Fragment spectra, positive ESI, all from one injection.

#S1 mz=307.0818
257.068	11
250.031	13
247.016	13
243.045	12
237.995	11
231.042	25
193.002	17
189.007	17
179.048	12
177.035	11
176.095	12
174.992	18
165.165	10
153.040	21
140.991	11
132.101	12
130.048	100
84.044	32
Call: Formula: undetermined. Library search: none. Observed at 34 s.

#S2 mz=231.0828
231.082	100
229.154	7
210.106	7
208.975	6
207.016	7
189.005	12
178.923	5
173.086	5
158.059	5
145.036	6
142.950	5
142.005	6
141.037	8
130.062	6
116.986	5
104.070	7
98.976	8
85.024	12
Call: Mass differences fit C6H10O4 to 85.024. Best ion formula, uncertain: C8H16NaO6+. Another ion of the same compound would help confirm this. Observed at 38 s.

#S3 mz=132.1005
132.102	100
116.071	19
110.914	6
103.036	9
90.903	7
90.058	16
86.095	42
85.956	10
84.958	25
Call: Mass differences fit CH2O2 to 86.095. Formula: undetermined. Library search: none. Observed at 49 s.

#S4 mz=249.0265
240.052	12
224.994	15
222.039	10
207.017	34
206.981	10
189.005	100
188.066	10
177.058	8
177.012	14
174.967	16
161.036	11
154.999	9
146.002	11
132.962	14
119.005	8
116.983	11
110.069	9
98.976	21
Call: Mass differences fit C2H2O to 207.017, C2H4O2 to 189.005, C5H8O4 to 116.983. Formula: undetermined. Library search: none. Observed at 61 s.

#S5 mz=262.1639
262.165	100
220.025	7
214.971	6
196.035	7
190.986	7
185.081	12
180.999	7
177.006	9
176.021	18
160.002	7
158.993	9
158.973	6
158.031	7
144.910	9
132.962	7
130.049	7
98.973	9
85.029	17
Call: Formula: undetermined. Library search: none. Observed at 62 s.

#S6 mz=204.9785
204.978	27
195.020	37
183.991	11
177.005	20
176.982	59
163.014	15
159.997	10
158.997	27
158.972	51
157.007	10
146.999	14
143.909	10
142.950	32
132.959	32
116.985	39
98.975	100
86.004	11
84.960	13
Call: Reads as inorganic or metal-containing ion. This scan alone may not settle the call. Observed at 74 s.

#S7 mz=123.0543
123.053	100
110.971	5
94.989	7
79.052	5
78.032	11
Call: Mass differences fit CH3NO to 78.032. Best ion formula, uncertain: C6H7N2O+. This scan alone may not settle the call. Observed at 79 s.

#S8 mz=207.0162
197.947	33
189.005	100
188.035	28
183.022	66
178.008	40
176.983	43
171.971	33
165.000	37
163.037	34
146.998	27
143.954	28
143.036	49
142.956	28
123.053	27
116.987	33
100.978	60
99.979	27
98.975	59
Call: Mass differences fit H2O to 189.005. Best ion formula, uncertain: C6H8ClN2O4+. Another ion of the same compound would help confirm this. Observed at 83 s.

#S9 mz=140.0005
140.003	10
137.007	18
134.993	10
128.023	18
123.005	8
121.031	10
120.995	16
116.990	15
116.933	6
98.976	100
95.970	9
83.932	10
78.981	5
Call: Reads as inorganic or metal-containing ion. Observed at 104 s.

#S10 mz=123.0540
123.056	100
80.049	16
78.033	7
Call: Reads as inorganic or metal-containing ion. This scan alone may not settle the call. Observed at 111 s.

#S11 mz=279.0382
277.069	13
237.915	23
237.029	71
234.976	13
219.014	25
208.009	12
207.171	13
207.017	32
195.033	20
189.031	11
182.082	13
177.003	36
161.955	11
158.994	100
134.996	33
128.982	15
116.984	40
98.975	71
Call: Reads as metal adduct ion. This scan alone may not settle the call. Observed at 115 s.

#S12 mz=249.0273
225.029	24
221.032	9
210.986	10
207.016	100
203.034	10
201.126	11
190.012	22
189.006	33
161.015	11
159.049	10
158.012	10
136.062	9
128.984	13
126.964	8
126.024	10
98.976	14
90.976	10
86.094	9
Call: Mass differences fit C2H2O to 207.016, C2H4O2 to 189.006. Formula: undetermined. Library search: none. Observed at 117 s.

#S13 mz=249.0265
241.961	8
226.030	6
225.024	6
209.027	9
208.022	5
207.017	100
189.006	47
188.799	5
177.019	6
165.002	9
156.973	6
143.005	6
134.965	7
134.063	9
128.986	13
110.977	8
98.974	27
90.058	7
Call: Mass differences fit C2H2O to 207.017, C2H4O2 to 189.006. Formula: undetermined. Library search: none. Observed at 150 s.

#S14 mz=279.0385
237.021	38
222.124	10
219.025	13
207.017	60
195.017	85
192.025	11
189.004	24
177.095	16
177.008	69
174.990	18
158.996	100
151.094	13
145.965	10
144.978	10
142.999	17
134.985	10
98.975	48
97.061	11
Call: Mass differences fit C6H12O6 to 98.975. Formula: undetermined. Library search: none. Observed at 152 s.

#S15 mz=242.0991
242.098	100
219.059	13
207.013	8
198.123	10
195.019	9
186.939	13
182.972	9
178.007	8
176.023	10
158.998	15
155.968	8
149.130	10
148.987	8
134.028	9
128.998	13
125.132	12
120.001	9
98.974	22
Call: The ion is C9H17NNaO5+. Another ion of the same compound would help confirm this. Observed at 164 s.

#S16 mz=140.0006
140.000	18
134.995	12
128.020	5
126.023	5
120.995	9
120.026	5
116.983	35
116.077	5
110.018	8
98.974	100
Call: Reads as inorganic or metal-containing ion. Observed at 173 s.

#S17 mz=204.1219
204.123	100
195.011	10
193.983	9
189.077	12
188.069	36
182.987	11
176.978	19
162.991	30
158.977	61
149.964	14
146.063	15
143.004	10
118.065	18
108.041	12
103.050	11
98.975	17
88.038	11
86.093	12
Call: Best ion formula, uncertain: C9H18NO4+. The call may need more than this one scan. Some main peaks are unassigned, so the spectrum may be mixed. Observed at 183 s.

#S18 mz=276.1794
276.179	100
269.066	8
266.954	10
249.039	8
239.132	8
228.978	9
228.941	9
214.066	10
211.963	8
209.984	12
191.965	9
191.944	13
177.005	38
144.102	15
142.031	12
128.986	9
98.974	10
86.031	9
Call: Best ion formula, uncertain: C13H26NO5+. This scan alone may not settle the call. Observed at 185 s.

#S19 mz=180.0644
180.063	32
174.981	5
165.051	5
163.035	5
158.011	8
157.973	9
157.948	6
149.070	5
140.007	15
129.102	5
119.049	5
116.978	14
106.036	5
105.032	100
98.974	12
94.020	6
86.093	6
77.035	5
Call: Mass differences fit C2H5NO2 to 105.032. Fragments: 119.049 C8H7O+, 105.032 C7H5O+. Best ion formula, uncertain: C9H10NO3+. Observed at 199 s.

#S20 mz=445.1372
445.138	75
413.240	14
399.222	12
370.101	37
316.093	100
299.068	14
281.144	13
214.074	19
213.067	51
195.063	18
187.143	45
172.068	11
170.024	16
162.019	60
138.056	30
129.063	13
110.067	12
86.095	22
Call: Mass differences fit C5H7NO3 to 316.093. Formula: undetermined. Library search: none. Observed at 205 s.

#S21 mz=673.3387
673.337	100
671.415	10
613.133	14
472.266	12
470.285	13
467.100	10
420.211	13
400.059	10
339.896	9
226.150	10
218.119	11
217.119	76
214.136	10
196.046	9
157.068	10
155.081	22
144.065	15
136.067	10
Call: Ion C29H49N6O12+, likely [M+H]+ of C29H48N6O12; structure open. This scan alone may not settle the call. Observed at 209 s.
Candidates for C29H48N6O12 [M+H]+, with the chance of each: 12% CC(=O)NC1C(OC(C)C(NC(=O)C2CCCN2C(=O)C(NC(=O)C2CCCN2C(=O)CN)C(C)C)C(=O)O)OC(CO)C(O)C1O (in silico) | 88% something else

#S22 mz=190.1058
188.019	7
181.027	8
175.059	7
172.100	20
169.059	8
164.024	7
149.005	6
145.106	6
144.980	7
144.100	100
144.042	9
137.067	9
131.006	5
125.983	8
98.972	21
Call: Mass differences fit CH2O2 to 144.100. The ion is C8H16NO4+. Likely class: Carboxylic acids and derivatives. This scan alone may not settle the call. Observed at 212 s.

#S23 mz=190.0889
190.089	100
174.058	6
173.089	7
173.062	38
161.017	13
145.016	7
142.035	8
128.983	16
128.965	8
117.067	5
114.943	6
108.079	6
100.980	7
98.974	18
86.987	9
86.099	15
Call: Mass differences fit NH3 to 173.062. Peaks explained: 174.058 C7H12NO2S+, 173.062 C8H13O2S+, 108.079 C7H10N+. Ion C8H16NO2S+, likely [M+H]+ of C8H15NO2S; structure open. Observed at 214 s.

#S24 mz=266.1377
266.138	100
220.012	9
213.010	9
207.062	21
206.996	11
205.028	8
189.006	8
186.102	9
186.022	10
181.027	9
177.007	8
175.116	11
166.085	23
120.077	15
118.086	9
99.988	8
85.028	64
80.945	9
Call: Assigned ions: 166.085 C9H12NO2+, 118.086 C5H12NO2+, 85.028 C4H5O2+. Best ion formula, uncertain: C14H20NO4+. Observed at 214 s.

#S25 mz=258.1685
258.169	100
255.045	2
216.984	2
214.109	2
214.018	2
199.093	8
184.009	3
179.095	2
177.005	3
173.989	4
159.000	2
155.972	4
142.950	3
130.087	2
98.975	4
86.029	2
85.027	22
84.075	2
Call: The ion is C13H24NO4+. This scan alone may not settle the call. Observed at 225 s.

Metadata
Sample origin: Mus musculus
Mass spectrometer: maXis
Run details: health: autism spectrum disorder model
Data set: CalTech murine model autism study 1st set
